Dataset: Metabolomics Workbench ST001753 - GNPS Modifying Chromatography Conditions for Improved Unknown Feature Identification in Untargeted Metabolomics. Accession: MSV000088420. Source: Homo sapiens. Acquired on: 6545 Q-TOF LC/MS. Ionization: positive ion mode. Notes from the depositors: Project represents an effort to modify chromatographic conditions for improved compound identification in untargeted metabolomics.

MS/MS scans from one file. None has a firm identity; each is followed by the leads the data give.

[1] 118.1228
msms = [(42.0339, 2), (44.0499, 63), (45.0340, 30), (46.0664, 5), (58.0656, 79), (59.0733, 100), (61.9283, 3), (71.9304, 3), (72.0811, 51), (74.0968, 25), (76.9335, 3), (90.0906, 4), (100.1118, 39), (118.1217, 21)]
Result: Likely N,N-Diethylethanolamine, CCN(CC)CCO (C6H15NO, [M+H]+). Confidence 0.80.
Candidates for C6H15NO [M+H]+, with the chance of each: N,N-Diethylethanolamine, CCN(CC)CCO: 0.80; something else: 0.20
Annotated peaks: 44.0499 = C2H6N+ loss of C4H10O; 45.0340 = C2H5O+ loss of C4H11N; 58.0656 = C3H8N+ loss of C3H8O; 72.0811 = C4H10N+ loss of C2H6O; 74.0968 = C4H12N+ loss of C2H4O; 100.1118 = C6H14N+ loss of H2O; 118.1217 = precursor

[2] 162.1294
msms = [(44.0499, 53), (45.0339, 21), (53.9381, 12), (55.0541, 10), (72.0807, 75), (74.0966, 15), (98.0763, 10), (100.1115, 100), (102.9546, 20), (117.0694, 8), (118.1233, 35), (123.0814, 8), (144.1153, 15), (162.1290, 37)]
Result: Small ions: 100.1115 C6H14N+, 74.0966 C4H12N+, 72.0807 C4H10N+, 55.0541 C4H7+, 44.0499 C2H6N+. No confident formula. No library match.

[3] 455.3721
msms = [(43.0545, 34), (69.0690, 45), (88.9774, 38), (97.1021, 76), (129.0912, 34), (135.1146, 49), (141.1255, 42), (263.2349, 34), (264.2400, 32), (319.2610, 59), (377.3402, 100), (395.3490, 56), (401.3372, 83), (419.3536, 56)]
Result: Precursor loses C2H4O2 to 395.3490. Small ions: 129.0912 C7H13O2+, 69.0690 C5H9+, 43.0545 C3H7+. No confident formula. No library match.

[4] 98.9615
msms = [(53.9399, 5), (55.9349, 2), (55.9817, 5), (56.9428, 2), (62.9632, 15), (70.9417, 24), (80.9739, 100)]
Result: Reads as inorganic or metal-containing ion. Confidence 0.80.

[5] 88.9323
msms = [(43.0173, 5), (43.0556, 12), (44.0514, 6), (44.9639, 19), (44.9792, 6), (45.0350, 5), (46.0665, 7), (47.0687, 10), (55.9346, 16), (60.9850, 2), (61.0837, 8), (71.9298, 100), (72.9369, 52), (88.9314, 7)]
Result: Reads as inorganic or metal-containing ion. Confidence 0.80.

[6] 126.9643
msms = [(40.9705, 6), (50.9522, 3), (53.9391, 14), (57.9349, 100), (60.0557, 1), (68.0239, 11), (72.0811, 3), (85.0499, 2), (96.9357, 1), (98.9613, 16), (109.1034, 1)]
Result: Reads as inorganic or metal-containing ion. Confidence 0.80.

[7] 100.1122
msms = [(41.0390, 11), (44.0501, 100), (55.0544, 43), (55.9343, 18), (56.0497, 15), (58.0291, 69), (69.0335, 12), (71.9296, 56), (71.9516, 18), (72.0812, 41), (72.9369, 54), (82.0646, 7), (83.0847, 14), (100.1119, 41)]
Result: C6H14N+; most likely C6H13N as [M+H]+. No structure assigned.

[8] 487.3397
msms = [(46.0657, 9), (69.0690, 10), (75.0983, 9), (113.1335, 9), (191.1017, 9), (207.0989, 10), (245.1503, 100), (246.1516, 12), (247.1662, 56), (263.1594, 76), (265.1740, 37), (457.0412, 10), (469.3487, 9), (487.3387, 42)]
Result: Small ions: 69.0690 C5H9+, 46.0657 C2H8N+. No confident formula. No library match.

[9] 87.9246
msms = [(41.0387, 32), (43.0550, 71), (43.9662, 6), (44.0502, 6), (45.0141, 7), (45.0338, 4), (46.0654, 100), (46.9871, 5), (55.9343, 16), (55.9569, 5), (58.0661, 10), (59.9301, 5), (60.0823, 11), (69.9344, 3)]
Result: No confident formula. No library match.

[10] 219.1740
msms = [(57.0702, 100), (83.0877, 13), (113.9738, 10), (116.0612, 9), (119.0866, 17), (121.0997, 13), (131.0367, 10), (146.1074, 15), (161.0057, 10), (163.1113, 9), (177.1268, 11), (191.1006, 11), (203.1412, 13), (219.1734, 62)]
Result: Ion formula probably C15H23O+. This spectrum alone may not be enough to confirm it.

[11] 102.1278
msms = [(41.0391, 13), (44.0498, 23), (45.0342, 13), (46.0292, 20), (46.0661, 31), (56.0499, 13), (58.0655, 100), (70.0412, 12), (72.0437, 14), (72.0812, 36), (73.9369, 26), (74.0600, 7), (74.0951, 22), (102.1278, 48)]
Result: Tentatively Triethylamine, CCN(CC)CC (C6H15N, [M+H]+). This spectrum alone may not be enough to confirm it. Confidence 0.55.
Candidates for C6H15N [M+H]+, with the chance of each: Triethylamine, CCN(CC)CC: 0.55; something else: 0.45
Annotated peaks: 41.0391 = C3H5+ loss of C3H11N; 44.0498 = C2H6N+ loss of C4H10; 58.0655 = C3H8N+ loss of C3H8; 72.0812 = C4H10N+ loss of C2H6; 102.1278 = precursor

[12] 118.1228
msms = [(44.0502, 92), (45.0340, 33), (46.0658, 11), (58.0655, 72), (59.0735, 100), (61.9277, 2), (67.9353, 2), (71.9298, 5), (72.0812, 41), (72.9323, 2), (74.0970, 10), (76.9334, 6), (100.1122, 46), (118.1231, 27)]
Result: Likely N,N-Diethylethanolamine, CCN(CC)CCO (C6H15NO, [M+H]+). Confidence 0.80.
Candidates for C6H15NO [M+H]+, with the chance of each: N,N-Diethylethanolamine, CCN(CC)CCO: 0.80; something else: 0.20
Annotated peaks: 44.0502 = C2H6N+ loss of C4H10O; 45.0340 = C2H5O+ loss of C4H11N; 46.0658 = C2H8N+ loss of C4H8O; 58.0655 = C3H8N+ loss of C3H8O; 72.0812 = C4H10N+ loss of C2H6O; 74.0970 = C4H12N+ loss of C2H4O; 100.1122 = C6H14N+ loss of H2O; 118.1231 = precursor

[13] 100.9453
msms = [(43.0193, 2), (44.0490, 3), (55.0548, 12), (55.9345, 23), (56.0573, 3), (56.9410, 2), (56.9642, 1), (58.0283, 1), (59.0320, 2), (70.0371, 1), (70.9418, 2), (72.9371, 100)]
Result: Reads as inorganic or metal-containing ion. Confidence 0.80.

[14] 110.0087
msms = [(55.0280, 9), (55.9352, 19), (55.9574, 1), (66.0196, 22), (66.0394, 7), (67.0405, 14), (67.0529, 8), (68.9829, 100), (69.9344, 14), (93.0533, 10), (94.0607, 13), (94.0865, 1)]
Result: Reads as inorganic or metal-containing ion. Confidence 0.80.

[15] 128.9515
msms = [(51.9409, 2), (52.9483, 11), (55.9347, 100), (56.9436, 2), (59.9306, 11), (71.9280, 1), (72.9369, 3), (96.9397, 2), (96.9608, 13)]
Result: Reads as inorganic or metal-containing ion. Confidence 0.80.
